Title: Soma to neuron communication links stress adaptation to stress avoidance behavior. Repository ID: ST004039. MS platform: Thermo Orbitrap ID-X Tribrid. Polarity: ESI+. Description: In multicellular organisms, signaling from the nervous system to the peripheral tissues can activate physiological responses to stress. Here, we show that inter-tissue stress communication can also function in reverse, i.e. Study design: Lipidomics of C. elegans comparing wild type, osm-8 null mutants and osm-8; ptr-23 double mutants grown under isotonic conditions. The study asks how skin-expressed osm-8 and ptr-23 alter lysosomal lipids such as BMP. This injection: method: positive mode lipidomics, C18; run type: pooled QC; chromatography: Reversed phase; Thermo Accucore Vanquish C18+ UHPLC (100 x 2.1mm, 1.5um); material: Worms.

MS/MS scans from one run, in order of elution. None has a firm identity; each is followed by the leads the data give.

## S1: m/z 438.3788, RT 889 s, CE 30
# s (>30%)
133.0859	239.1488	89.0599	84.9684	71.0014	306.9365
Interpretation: Likely formula C23H48O6 ([M+NH4]+, ion C23H52NO6+). Estimated probability 0.88. The spectrum may be mixed.
Annotated peaks: 239.1488 C10H23O6+ loss of C13H29N
Ranked candidates for C23H48O6 [M+NH4]+: 2-[2-[2-[2-(2-tridecoxyethoxy)ethoxy]ethoxy]ethoxy]ethanol, CCCCCCCCCCCCCOCCOCCOCCOCCOCCO 0.15; CCCCCCCCCCCC(C)OCCOCCOCCOCCOCCO (in silico) 0.05; not listed 0.80

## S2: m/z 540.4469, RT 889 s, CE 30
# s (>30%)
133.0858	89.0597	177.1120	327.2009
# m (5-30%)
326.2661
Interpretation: Tentatively CCCCCCCCCCCCCCOCCOCCOCCOCCOCCOCCOCCO or a related isomer (C28H58O8, [M+NH4]+). Class: Organooxygen compounds. Estimated probability 0.60. The spectrum may be mixed.
Annotated peaks: 327.2009 C14H31O8+
Ranked candidates for C28H58O8 [M+NH4]+: CCCCCCCCCCCCCCOCCOCCOCCOCCOCCOCCOCCO 0.60; not listed 0.40

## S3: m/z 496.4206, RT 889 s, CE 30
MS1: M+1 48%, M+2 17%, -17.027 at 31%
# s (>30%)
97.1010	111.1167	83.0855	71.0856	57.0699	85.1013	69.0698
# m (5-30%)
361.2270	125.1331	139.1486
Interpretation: Likely formula C26H54O7 ([M+NH4]+, ion C26H58NO7+). This scan alone may not settle the call. Estimated probability 0.85.
Annotated peaks: 139.1486 C10H19+; 125.1331 C9H17+; 111.1167 C8H15+; 97.1010 C7H13+; 85.1013 C6H13+; 83.0855 C6H11+; 71.0856 C5H11+; 69.0698 C5H9+; 57.0699 C4H9+
Ranked candidates for C26H54O7 [M+NH4]+: 3,6,9,12,15,18-Hexaoxadotriacontan-1-ol, CCCCCCCCCCCCCCOCCOCCOCCOCCOCCOCCO 0.28; CCCCCCCCCCCCC(C)OCCOCCOCCOCCOCCOCCO (in silico) 0.05; not listed 0.67

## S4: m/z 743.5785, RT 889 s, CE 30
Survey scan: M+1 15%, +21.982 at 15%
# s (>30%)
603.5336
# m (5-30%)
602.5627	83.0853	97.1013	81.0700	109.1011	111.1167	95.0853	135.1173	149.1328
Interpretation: Probably PE 37:1, C42H82NO8P, as [M+H-H2O]+. What was isolated is the M+1 isotope of that ion. Estimated probability 0.70.

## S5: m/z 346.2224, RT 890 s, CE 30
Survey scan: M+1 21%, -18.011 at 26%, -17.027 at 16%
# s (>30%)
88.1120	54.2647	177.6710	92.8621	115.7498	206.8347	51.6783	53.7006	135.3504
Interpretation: Ion formula probably C17H32NO6+. This scan alone may not settle the call. Some main peaks are unassigned, so the spectrum may be mixed.

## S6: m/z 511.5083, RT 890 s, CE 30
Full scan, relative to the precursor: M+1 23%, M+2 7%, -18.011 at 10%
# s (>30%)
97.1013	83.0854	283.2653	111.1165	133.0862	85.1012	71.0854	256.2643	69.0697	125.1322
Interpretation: Likely formula C33H66O3 ([M+H]+, ion C33H67O3+). Estimated probability 0.73.
Annotated peaks: 125.1322 C9H17+; 111.1165 C8H15+; 97.1013 C7H13+; 85.1012 C6H13+; 83.0854 C6H11+; 71.0854 C5H11+; 69.0697 C5H9+

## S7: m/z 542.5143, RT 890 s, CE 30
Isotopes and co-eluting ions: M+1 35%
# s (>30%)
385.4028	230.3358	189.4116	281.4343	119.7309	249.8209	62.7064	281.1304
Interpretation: Ion formula probably C33H68NO4+. Some main peaks are unassigned, so the spectrum may be mixed.

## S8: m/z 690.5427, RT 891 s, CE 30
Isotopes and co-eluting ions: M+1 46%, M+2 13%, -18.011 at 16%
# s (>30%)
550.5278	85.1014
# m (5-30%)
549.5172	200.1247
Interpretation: Ion formula probably C38H77NO7P+. This scan alone may not settle the call.
